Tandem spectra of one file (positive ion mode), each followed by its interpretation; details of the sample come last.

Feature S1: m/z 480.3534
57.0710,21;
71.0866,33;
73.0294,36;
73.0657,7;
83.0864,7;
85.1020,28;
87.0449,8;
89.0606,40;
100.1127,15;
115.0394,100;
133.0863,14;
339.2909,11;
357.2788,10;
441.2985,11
Fragments with one fitting formula: 133.0863 C6H13O3+, 115.0394 C5H7O3+, 100.1127 C6H14N+, 89.0606 C4H9O2+, 87.0449 C4H7O2+, 85.1020 C6H13+, 83.0864 C6H11+, 73.0657 C4H9O+. Commonly read as 89.0606 (polyethylene glycol unit), though other structures fit. No confident formula. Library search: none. Eluted at 1014 s.

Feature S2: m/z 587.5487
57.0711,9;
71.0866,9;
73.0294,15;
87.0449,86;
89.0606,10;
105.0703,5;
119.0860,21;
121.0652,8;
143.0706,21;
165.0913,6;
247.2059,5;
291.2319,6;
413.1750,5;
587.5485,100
[M+Na]+ of C36H72N2O2; a weak lead is N-[2-(hexadecanoylamino)ethyl]octadecanamide, CCCCCCCCCCCCCCCCCC(=O)NCCNC(=O)CCCCCCCCCCCCCCC or something close to it. Another ion of the same compound would help confirm this. Estimated probability 0.64. Eluted at 1014 s.
Annotated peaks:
  57.0711: C4H9+
  71.0866: C5H11+
  73.0294: C3H5O2+
  87.0449: C4H7O2+
  105.0703: C8H9+
  119.0860: C9H11+
  121.0652: C8H9O+
  165.0913: C10H13O2+
  247.2059: C17H27O+
  291.2319: C19H31O2+
  587.5485: C36H72N2NaO2+ (precursor)

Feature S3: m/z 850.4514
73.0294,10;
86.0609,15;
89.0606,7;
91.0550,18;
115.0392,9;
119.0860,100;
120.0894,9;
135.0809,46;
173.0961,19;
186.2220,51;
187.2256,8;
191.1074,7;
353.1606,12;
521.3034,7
Fragments with one fitting formula: 135.0809 C9H11O+, 119.0860 C9H11+, 115.0392 C5H7O3+, 91.0550 C7H7+, 89.0606 C4H9O2+, 86.0609 C4H8NO+. Commonly read as 91.0550 (benzyl or tropylium), though other structures fit. No confident formula. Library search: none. Eluted at 1020 s.

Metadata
Organism: Fusarium fujikuroi
Acquired on: Q Exactive
Material: culture extract
Treatment: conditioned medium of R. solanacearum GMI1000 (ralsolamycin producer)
Medium: high-nitrogen ICI medium (60 mM NH4NO3)
Project: Fusarium
MassIVE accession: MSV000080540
